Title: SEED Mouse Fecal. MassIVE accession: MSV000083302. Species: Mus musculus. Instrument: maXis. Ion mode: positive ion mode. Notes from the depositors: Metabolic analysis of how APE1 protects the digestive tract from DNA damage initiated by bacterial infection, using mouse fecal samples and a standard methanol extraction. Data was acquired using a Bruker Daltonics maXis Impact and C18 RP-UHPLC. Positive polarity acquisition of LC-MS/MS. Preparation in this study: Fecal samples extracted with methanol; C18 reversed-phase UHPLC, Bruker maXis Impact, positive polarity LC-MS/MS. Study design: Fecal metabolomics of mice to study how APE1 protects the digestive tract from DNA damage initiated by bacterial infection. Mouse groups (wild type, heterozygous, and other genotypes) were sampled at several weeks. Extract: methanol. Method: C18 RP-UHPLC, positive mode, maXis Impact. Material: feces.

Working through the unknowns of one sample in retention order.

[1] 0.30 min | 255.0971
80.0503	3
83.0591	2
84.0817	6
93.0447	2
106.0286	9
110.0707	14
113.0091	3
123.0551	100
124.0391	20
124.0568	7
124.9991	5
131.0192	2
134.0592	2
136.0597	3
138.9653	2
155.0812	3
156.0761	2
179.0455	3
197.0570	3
[M]+ of C11H15N2O5, probably Nicotinamide riboside, NC(=O)c1ccc[n+](C2OC(CO)C(O)C2O)c1. (p = 0.78).
Chance of each structure for C11H15N2O5 [M]+: Nicotinamide riboside, NC(=O)c1ccc[n+](C2OC(CO)C(O)C2O)c1: 0.78; not listed: 0.22
Peak assignments: m/z 106.0286 C6H4NO+ loss of C5H11NO4; m/z 123.0551 C6H7N2O+ loss of C5H8O4; m/z 124.0391 C6H6NO2+ loss of C5H9NO3

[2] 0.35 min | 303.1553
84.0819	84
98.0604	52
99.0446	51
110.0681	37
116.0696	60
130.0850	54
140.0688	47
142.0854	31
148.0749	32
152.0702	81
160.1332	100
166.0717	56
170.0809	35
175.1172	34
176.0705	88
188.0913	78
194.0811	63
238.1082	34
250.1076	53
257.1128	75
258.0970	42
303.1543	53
Tentatively Mycosporine glutaminol, COC1=C(NC(CO)CCC(N)=O)CC(O)(CO)CC1=O (C13H22N2O6, [M+H]+). This scan alone may not settle the call. (p = 0.52).
Chance of each structure for C13H22N2O6 [M+H]+: Mycosporine glutaminol, COC1=C(NC(CO)CCC(N)=O)CC(O)(CO)CC1=O: 0.52; Mycosporine-ornithine, COC1=C(NCCCC(N)C(=O)O)CC(O)(CO)CC1=O: 0.05; not listed: 0.43
Peak assignments: m/z 98.0604 C5H8NO+; m/z 99.0446 C5H7O2+; m/z 116.0696 C5H10NO2+ loss of C8H13NO4; m/z 130.0850 C6H12NO2+ loss of C7H11NO4; m/z 142.0854 C7H12NO2+ loss of C6H11NO4; m/z 148.0749 C9H10NO+ loss of C4H13NO5; m/z 152.0702 C8H10NO2+ loss of C5H13NO4; m/z 160.1332 C8H18NO2+ loss of C5H5NO4; m/z 170.0809 C8H12NO3+ loss of C5H11NO3; m/z 176.0705 C10H10NO2+ loss of C3H13NO4; m/z 188.0913 C8H14NO4+ loss of C5H9NO2; m/z 194.0811 C10H12NO3+ loss of C3H11NO3; m/z 250.1076 C13H16NO4+ loss of 2 H2O + NH3; m/z 257.1128 C11H17N2O5+ loss of C2H6O; m/z 258.0970 C11H16NO6+ loss of C2H7N; m/z 303.1543 C13H23N2O6+ (precursor)

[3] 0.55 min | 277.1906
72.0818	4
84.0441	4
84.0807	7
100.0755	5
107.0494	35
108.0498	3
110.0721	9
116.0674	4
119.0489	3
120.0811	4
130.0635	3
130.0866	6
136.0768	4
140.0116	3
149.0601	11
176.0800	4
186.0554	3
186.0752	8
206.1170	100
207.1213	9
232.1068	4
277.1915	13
C16H25N2O2+; most likely C16H24N2O2 as [M+H]+. No structure assigned. (p = 0.85).
Chance of each structure for C16H24N2O2 [M+H]+: O=C(CCc1ccc(O)cc1)NCCCN1CCCC1 (in silico): 0.21; not listed: 0.79
Peak assignments: m/z 84.0441 C4H6NO+ loss of C12H19NO; m/z 84.0807 C5H10N+ loss of C11H15NO2; m/z 100.0755 C5H10NO+ loss of C11H15NO; m/z 107.0494 C7H7O+ loss of C9H18N2O; m/z 130.0866 C6H12NO2+ loss of C10H13N; m/z 149.0601 C9H9O2+ loss of C7H16N2; m/z 206.1170 C12H16NO2+ loss of C4H9N; m/z 277.1915 C16H25N2O2+ (precursor)

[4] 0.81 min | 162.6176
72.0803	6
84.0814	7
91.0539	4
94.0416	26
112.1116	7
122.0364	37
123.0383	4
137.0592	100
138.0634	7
Unassigned.

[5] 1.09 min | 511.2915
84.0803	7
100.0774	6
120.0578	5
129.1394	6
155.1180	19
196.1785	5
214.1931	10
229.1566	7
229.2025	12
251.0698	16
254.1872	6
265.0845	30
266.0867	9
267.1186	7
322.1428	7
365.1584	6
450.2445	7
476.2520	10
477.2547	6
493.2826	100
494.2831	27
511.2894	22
Fragments with one fitting formula: 155.1180 C8H15N2O+, 84.0803 C5H10N+.

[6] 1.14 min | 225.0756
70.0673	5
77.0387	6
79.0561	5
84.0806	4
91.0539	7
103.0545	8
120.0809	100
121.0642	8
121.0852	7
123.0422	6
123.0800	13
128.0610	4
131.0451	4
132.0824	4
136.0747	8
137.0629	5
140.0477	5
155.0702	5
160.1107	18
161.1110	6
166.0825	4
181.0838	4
Fragments with one fitting formula: 160.1107 C11H14N+, 155.0702 C8H11O3+, 120.0809 C8H10N+, 103.0545 C8H7+, 91.0539 C7H7+, 77.0387 C6H5+.

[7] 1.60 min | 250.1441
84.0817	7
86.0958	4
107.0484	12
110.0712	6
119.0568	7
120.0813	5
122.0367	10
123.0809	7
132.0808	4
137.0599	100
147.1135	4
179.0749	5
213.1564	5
Formula candidates: C14H20NO3+ 0.76. The first would be C14H19NO3 as [M+H]+. Assuming C14H20NO3+: assigned ions: 137.0599 C8H9O2+, 132.0808 C9H10N+, 123.0809 C8H11O+, 120.0813 C8H10N+, 107.0484 C7H7O+.

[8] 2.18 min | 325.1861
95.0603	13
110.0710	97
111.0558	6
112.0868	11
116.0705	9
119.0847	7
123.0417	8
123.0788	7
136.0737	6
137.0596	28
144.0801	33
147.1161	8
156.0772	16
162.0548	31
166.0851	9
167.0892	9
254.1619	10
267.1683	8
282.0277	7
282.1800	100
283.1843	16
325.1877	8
Ion formula probably C15H25N4O4+. Another ion of the same compound would help confirm this. (p = 0.86).
Peak assignments: m/z 95.0603 C5H7N2+; m/z 110.0710 C5H8N3+; m/z 111.0558 C5H7N2O+; m/z 112.0868 C5H10N3+; m/z 116.0705 C5H10NO2+; m/z 119.0847 C9H11+; m/z 137.0596 C8H9O2+ loss of C7H16N4O2; m/z 144.0801 C10H10N+ loss of C5H15N3O4; m/z 147.1161 C11H15+ loss of C4H10N4O4; m/z 162.0548 C9H8NO2+ loss of C6H17N3O2; m/z 166.0851 C9H12NO2+ loss of C6H13N3O2; m/z 254.1619 C13H22N2O3+•; m/z 267.1683 C14H23N2O3+ loss of CH2N2O; m/z 282.1800 C14H24N3O3+ loss of HNCO; m/z 325.1877 C15H25N4O4+ (precursor)

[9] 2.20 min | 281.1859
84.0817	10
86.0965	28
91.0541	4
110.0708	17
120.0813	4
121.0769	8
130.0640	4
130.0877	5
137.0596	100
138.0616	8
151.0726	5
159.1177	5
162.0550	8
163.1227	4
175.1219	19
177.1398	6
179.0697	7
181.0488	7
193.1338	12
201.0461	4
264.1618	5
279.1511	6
C15H25N2O3+; most likely C15H24N2O3 as [M+H]+. No structure assigned. This scan alone may not settle the call. (p = 0.83).
Peak assignments: m/z 86.0965 C5H12N+ loss of C10H13NO3; m/z 91.0541 C7H7+ loss of C8H18N2O3; m/z 130.0640 C9H8N+ loss of C6H17NO3; m/z 137.0596 C8H9O2+ loss of C7H16N2O; m/z 163.1227 C10H15N2+ loss of C5H10O3; m/z 175.1219 C11H15N2+ loss of C4H10O3; m/z 179.0697 C10H11O3+ loss of C5H14N2; m/z 193.1338 C11H17N2O+ loss of C4H8O2

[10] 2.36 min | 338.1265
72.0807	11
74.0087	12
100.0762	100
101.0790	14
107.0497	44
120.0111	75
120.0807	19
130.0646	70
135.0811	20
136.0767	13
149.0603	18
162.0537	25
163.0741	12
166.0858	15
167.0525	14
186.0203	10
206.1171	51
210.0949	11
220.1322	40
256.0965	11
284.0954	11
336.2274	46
Losses from the precursor: 3 H2O to 284.0954. Fragments with one fitting formula: 130.0646 C9H8N+, 120.0807 C8H10N+, 100.0762 C5H10NO+, 72.0807 C4H10N+.

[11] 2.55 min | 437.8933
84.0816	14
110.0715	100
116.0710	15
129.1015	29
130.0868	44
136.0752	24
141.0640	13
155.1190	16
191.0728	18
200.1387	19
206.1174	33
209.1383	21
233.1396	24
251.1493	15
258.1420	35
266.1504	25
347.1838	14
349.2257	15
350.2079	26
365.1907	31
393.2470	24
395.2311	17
Fragments with one fitting formula: 116.0710 C5H10NO2+.

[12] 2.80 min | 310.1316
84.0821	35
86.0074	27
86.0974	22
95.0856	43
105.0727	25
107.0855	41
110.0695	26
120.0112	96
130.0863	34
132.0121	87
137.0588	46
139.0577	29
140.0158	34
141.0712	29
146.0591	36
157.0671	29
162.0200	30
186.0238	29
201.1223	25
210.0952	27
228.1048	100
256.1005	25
Losses from the precursor: 3 H2O to 256.1005. Fragments with one fitting formula: 130.0863 C6H12NO2+, 107.0855 C8H11+, 95.0856 C7H11+.

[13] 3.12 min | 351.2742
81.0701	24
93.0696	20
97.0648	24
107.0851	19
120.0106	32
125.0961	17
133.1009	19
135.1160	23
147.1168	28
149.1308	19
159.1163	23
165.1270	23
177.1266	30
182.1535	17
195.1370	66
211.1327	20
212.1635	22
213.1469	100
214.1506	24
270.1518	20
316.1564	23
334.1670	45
Fragments with one fitting formula: 147.1168 C11H15+, 135.1160 C10H15+, 133.1009 C10H13+, 125.0961 C8H13O+, 107.0851 C8H11+, 97.0648 C6H9O+, 93.0696 C7H9+, 81.0701 C6H9+.

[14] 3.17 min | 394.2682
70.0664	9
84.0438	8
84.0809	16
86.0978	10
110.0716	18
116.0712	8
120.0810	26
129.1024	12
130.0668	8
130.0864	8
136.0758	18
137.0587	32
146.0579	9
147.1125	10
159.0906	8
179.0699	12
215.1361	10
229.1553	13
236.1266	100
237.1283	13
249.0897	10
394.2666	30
Formula candidates: C21H36N3O4+ 0.82. The first would be C21H35N3O4 as [M+H]+. Assuming C21H36N3O4+: fragment formulas: 236.1266 C13H18NO3+, 179.0699 C10H11O3+, 159.0906 C10H11N2+, 147.1125 C6H15N2O2+, 137.0587 C8H9O2+, 136.0758 C8H10NO+, 130.0864 C6H12NO2+, 129.1024 C6H13N2O+, 120.0810 C8H10N+, 110.0716 C5H8N3+, 84.0809 C5H10N+, 84.0438 C4H6NO+.

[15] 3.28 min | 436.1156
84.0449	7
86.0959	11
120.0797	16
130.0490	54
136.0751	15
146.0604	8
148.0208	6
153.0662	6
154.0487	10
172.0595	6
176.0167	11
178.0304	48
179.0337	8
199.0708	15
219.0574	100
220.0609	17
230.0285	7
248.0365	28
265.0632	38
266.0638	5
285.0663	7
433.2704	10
Formula candidates: C19H22N3O7S+ 0.26. Fragments with one fitting formula: 130.0490 C5H8NO3+, 120.0797 C8H10N+, 86.0959 C5H12N+, 84.0449 C4H6NO+.

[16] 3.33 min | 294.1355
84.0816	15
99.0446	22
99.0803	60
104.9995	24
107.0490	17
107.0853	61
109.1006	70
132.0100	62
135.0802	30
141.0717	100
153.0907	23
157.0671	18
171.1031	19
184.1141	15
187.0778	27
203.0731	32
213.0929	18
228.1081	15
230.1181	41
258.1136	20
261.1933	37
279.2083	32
Formula candidates: C12H24NO5S+ 0.62. The first would be C12H23NO5S as [M+H]+. Assuming C12H24NO5S+: main product ions: 258.1136 C12H20NO3S+, 213.0929 C11H17O2S+, 203.0731 C9H15O3S+, 187.0778 C9H15O2S+, 184.1141 C10H18NS+, 157.0671 C8H13OS+, 153.0907 C9H13O2+, 141.0717 C8H13S+, 135.0802 C9H11O+, 132.0100 C4H6NO2S+, 109.1006 C8H13+, 107.0853 C8H11+, 107.0490 C7H7O+, 104.9995 C3H5O2S+, 99.0803 C6H11O+, 99.0446 C5H7O2+. Losses from the precursor: 2 H2O to 258.1136, CH2O2 + H2O to 230.1181, C3H9NO2 to 203.0731.

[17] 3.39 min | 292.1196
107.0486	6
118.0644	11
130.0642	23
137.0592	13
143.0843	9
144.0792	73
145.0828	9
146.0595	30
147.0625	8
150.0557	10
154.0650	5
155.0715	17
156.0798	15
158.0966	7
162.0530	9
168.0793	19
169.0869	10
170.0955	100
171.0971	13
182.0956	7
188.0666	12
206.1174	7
Fragments with one fitting formula: 170.0955 C12H12N+, 158.0966 C11H12N+, 156.0798 C11H10N+, 143.0843 C11H11+, 130.0642 C9H8N+, 118.0644 C8H8N+.

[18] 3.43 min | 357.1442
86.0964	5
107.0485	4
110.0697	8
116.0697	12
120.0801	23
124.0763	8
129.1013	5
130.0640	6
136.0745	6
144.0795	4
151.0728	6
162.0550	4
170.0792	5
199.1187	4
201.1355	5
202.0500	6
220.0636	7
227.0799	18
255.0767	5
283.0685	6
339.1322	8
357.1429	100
Ion formula probably C19H21N2O5+. (p = 0.52).
Peak assignments: m/z 86.0964 C5H12N+; m/z 107.0485 C7H7O+; m/z 116.0697 C5H10NO2+; m/z 120.0801 C8H10N+; m/z 129.1013 C6H13N2O+; m/z 130.0640 C9H8N+; m/z 136.0745 C8H10NO+; m/z 144.0795 C10H10N+; m/z 162.0550 C9H8NO2+ loss of C10H13NO3; m/z 202.0500 C11H8NO3+ loss of C8H13NO2; m/z 220.0636 C14H8N2O+•; m/z 227.0799 C13H11N2O2+ loss of C6H10O3; m/z 255.0767 C14H11N2O3+ loss of C5H10O2; m/z 339.1322 C19H19N2O4+ loss of H2O; m/z 357.1429 C19H21N2O5+ (precursor)

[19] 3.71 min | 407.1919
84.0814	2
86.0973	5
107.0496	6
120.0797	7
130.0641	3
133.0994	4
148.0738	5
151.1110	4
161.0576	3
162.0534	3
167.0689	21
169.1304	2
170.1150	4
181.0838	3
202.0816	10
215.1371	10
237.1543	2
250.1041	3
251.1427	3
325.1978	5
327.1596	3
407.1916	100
C22H28N2NaO4+; most likely C22H28N2O4 as [M+Na]+. No structure assigned. Another ion of the same compound would help confirm this. (p = 0.89).
Peak assignments: m/z 84.0814 C5H10N+; m/z 107.0496 C7H7O+; m/z 120.0797 C8H10N+; m/z 130.0641 C9H8N+; m/z 151.1110 C10H15O+; m/z 161.0576 C8H10NaO2+; m/z 162.0534 C9H8NO2+; m/z 167.0689 C9H11O3+; m/z 169.1304 C7H18N2NaO+; m/z 170.1150 C7H17NNaO2+; m/z 181.0838 C8H14NaO3+; m/z 250.1041 C11H17NNaO4+ loss of C11H11N; m/z 251.1427 C18H19O+ loss of C4H9N2NaO3; m/z 327.1596 C20H23O4+ loss of C2H5N2Na; m/z 407.1916 C22H28N2NaO4+ (precursor)

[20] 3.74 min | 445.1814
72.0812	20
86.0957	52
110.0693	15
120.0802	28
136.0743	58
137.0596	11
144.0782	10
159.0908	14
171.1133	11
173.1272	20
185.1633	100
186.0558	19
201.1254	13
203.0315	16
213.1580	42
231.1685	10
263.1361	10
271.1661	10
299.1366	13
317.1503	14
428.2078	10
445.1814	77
Fragments with one fitting formula: 159.0908 C10H11N2+, 120.0802 C8H10N+, 86.0957 C5H12N+, 72.0812 C4H10N+.

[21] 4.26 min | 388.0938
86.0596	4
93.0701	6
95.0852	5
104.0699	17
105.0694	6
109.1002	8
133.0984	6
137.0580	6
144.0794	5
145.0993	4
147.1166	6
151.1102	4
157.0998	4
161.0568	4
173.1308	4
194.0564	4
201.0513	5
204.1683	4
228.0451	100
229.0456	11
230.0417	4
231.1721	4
Fragments with one fitting formula: 147.1166 C11H15+, 144.0794 C10H10N+, 109.1002 C8H13+, 105.0694 C8H9+, 104.0699 C4H10NO2+, 93.0701 C7H9+.

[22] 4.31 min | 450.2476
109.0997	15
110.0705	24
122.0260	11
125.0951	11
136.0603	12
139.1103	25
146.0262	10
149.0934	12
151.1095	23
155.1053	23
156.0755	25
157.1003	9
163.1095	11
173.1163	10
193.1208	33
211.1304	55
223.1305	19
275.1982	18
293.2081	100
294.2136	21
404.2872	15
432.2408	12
Fragments with one fitting formula: 157.1003 C12H13+, 156.0755 C6H10N3O2+, 110.0705 C5H8N3+.
